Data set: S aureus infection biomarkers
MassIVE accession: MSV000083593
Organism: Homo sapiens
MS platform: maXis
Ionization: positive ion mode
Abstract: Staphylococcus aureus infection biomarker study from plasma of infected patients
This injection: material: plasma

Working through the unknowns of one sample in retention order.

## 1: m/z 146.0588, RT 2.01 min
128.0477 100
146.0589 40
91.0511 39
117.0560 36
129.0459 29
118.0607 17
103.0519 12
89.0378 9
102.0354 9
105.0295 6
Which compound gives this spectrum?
Neutral losses: H2O to 128.0477, HNCO to 103.0519.

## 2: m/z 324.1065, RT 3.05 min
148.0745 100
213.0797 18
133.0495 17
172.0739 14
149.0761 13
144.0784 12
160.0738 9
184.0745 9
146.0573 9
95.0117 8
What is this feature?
Ion C15H18NO7+, likely [M+H]+ of C15H17NO7; structure open. Confidence 0.77.
Assigned peaks: 95.0117: C5H3O2+ | 133.0495: C5H9O4+ (C10H9NO3 lost) | 144.0784: C10H10N+ (C5H8O7 lost) | 146.0573: C9H8NO+ (C6H10O6 lost) | 148.0745: C9H10NO+ (C6H8O6 lost) | 160.0738: C10H10NO+ (C5H8O6 lost) | 172.0739: C11H10NO+ (C4H8O6 lost) | 184.0745: C12H10NO+ (C3H8O6 lost)

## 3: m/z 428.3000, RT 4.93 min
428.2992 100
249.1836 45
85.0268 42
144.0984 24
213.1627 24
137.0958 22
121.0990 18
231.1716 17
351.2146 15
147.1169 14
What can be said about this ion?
Tentatively the lipid CAR 16:2;O2 (C23H41NO6, [M+H]+). Confidence 0.53.
Assigned peaks: 85.0268: C4H5O2+ | 121.0990: C9H13+ | 137.0958: C9H13O+ | 147.1169: C11H15+ | 213.1627: C16H21+ | 231.1716: C16H23O+ (C7H19NO5 lost) | 249.1836: C16H25O2+ (C7H17NO4 lost) | 351.2146: C20H31O5+ (C3H11NO lost) | 428.2992: C23H42NO6+ precursor

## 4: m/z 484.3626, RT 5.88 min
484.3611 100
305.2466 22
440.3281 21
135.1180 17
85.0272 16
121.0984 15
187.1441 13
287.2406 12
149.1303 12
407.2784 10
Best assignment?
Ion formula probably C27H50NO6+.

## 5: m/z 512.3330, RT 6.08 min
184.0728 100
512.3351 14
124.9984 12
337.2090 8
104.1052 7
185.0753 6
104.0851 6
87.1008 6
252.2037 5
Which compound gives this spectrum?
Tentatively the lipid LPC 16:0;O (C24H50NO8P, [M+H]+). Confidence 0.74.
Assigned peaks: 104.1052: C5H14NO+ | 124.9984: C2H6O4P+ | 337.2090: C16H34O5P+ (C8H17NO3 lost) | 512.3351: C24H51NO8P+ precursor

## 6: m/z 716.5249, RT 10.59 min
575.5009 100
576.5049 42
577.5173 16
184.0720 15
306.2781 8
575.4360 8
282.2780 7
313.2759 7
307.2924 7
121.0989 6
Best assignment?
Ion formula probably C39H75NO8P+. A better scan would help confirm this. Confidence 0.83.
Assigned peaks: 121.0989: C9H13+ | 184.0720: C5H15NO4P+ | 282.2780: C18H36NO+ | 306.2781: C20H36NO+ | 575.4360: C32H64O6P+ (C7H11NO2 lost) | 575.5009: C37H67O4+ (C2H8NO4P lost) | 577.5173: C37H69O4+ (C2H6NO4P lost)

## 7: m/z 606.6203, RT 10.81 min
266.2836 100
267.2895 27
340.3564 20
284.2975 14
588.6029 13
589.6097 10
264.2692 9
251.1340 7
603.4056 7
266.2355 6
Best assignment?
Ion C40H80NO2+, likely [M+H]+ of C40H79NO2; structure open. Confidence 0.86.
Chance of each structure for C40H79NO2 [M+H]+: N-[(E,2S,3R)-3-hydroxyoctadec-4-en-2-yl]docosanamide, CCCCCCCCCCCCCC=CC(O)C(C)NC(=O)CCCCCCCCCCCCCCCCCCCCC (0.30) | none of these (0.70)
Assigned peaks: 264.2692: C18H34N+ | 266.2836: C18H36N+ | 340.3564: C22H46NO+ | 588.6029: C40H78NO+ (H2O lost)
